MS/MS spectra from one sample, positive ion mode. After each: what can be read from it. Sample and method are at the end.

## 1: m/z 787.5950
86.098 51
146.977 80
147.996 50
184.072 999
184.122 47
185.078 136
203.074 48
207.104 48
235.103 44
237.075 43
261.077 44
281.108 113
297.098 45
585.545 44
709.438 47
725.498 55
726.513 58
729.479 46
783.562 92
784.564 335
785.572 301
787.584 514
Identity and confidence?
Tentative composition C43H84N2O8P+. It comes off at 763 s.

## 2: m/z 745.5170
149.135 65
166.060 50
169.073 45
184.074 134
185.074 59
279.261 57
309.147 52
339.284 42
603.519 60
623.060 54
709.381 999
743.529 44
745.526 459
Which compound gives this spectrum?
Tentative composition C42H75NaO7P+. This ion alone may not settle the call. Some main peaks are unassigned, so the spectrum may be mixed. It comes off at 713 s.

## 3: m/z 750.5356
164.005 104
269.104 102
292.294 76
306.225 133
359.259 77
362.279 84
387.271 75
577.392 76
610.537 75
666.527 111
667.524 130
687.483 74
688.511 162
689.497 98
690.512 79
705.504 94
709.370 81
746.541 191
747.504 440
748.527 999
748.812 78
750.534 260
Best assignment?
Tentative composition C43H77NO7P+. This scan alone may not settle the call. It comes off at 674 s.

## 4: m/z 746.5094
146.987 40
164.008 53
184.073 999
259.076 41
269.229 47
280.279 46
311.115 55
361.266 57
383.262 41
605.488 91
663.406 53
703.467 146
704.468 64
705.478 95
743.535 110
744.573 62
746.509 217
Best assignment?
Assigned ions: 705.478 C41H70O7P+, 703.467 C41H68O7P+, 184.073 C5H15NO4P+. Tentative composition C43H73NO7P+. It comes off at 644 s.

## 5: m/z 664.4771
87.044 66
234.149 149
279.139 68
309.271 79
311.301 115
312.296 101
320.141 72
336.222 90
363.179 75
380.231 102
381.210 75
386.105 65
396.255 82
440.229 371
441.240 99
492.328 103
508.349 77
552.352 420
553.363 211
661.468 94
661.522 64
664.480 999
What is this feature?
Fragments with one fitting formula: 87.044 C4H7O2+. Formula: undetermined. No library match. It comes off at 643 s.

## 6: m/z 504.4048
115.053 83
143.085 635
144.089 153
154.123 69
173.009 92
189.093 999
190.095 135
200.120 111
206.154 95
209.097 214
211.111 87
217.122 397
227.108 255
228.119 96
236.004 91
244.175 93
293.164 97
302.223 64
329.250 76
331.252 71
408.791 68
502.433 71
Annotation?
Tentative composition C31H54NO4+. This scan alone may not settle the call. It comes off at 647 s.

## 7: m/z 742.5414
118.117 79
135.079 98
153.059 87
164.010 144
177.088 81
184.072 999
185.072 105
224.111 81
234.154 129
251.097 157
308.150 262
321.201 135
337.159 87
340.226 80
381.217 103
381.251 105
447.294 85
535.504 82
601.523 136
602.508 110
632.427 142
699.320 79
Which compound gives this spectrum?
Precursor loses C2H8NO4P to 601.523. Tentative composition C41H77NO8P+. This scan alone may not settle the call. It comes off at 667 s.

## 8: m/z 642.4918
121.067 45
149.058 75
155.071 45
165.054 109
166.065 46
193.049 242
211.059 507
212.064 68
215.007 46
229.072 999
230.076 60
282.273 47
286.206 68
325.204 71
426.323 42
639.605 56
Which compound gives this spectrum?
Assigned ions: 229.072 C10H13O6+, 211.059 C10H11O5+, 193.049 C10H9O4+, 166.065 C12H8N+, 165.054 C9H9O3+, 155.071 C8H11O3+. Tentative composition C36H68NO8+. It comes off at 665 s.
Chance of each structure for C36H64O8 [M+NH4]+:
- CC(C)CCCCCCCCCCOC(=O)C1CC(C(=O)O)C(C(=O)O)CC1C(=O)OCCCCCCCCCCC(C)C: 0.11
- something else: 0.89

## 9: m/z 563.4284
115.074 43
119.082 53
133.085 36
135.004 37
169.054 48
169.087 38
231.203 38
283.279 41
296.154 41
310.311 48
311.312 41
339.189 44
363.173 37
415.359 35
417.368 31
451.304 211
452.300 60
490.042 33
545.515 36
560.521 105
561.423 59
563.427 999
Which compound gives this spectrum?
Precursor loses C6H10O4 to 417.368. Tentative composition C32H60NaO6+. This ion alone may not settle the call. It comes off at 689 s.

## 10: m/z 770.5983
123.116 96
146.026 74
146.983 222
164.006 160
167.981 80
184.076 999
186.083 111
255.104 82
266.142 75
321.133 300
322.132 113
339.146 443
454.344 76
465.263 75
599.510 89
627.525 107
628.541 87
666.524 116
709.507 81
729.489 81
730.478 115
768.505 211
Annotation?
Tentative composition C44H85NO7P+. This scan alone may not settle the call. It comes off at 663 s.

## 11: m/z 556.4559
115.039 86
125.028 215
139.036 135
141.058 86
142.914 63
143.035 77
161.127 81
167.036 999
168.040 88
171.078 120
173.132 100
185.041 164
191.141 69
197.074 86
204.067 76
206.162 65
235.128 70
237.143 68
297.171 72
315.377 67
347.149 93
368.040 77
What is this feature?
Fragment formulas: 173.132 C13H17+, 115.039 C5H7O3+. Tentative composition C32H62NO6+. It comes off at 684 s.

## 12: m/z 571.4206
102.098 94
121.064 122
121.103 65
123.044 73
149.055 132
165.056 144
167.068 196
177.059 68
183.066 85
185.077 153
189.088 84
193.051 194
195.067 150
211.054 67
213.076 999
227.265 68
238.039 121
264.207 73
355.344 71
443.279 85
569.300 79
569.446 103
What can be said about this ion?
Tentatively tris(2-ethylhexyl) 2-acetyloxypropane-1,2,3-tricarboxylate, CCCCC(CC)COC(=O)CC(CC(=O)OCC(CC)CCCC)(OC(C)=O)C(=O)OCC(CC)CCCC (C32H58O8, [M+H]+). This ion alone may not settle the call. It comes off at 611 s.

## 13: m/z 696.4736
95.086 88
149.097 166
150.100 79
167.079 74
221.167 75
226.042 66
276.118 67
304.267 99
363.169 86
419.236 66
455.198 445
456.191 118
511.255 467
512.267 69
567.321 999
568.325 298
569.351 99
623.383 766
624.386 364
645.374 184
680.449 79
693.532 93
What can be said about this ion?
Fragments with one fitting formula: 95.086 C7H11+. Formula: undetermined. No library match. It comes off at 724 s.

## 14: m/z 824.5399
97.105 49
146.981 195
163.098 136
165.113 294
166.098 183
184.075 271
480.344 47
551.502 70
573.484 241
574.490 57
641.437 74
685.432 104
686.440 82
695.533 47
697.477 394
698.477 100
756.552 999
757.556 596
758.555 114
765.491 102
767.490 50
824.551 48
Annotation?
Tentative composition C43H80NNaO10P+. This ion alone may not settle the call. It comes off at 788 s.

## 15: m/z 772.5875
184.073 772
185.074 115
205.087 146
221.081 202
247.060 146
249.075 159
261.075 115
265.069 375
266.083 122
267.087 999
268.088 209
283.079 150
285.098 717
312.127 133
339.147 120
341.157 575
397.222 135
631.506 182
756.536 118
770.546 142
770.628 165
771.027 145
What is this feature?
Tentative composition C43H83NO8P+. It comes off at 731 s.

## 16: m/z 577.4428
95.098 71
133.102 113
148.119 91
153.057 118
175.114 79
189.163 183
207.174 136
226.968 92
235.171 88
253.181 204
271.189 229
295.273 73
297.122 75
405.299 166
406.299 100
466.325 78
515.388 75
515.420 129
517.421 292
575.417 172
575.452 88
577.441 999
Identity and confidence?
Precursor loses C2H4O2 to 517.421. Tentative composition C35H61O6+. This scan alone may not settle the call. It comes off at 692 s.

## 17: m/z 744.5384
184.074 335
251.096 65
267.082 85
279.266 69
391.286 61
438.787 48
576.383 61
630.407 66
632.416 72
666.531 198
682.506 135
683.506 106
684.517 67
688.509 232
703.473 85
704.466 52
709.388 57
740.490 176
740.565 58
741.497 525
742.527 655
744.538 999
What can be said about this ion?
Precursor loses C2H4O2 to 684.517. Formula: undetermined. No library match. It comes off at 692 s.

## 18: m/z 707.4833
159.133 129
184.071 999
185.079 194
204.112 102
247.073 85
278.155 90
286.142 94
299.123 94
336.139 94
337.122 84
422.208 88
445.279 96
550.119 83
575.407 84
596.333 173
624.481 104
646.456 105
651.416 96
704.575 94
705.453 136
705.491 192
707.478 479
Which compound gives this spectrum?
Formula candidates: C37H72O10P+, score 0.13. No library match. It comes off at 636 s.

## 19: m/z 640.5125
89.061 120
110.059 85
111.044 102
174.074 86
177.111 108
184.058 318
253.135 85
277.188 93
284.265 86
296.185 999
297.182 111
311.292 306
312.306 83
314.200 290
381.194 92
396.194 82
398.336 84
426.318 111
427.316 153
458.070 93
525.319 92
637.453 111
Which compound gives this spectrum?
Fragment formulas: 311.292 C20H39O2+, 297.182 C20H25O2+, 296.185 C16H26NO4+, 184.058 C8H10NO4+. Tentative composition C37H70NO7+. It comes off at 653 s.

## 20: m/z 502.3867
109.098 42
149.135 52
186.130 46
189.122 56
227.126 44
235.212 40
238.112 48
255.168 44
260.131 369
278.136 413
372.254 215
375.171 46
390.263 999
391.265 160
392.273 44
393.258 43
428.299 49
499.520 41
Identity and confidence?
Fragment formulas: 390.263 C23H36NO4+, 372.254 C23H34NO3+, 278.136 C15H20NO4+, 227.126 C12H19O4+. Tentative composition C31H52NO4+. It comes off at 640 s.

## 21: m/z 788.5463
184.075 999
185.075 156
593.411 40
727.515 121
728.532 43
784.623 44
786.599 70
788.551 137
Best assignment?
Tentative composition C42H79NO10P+. Class: Glycerophospholipids. It comes off at 647 s.

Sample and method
Sample origin: Homo sapiens
Instrument: maXis
Extract: ethyl acetate and methanol
Method: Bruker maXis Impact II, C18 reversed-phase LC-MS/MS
Clinical group: cystic fibrosis
Material: sputum
Data set: Longitudinal CF Sputum Samples
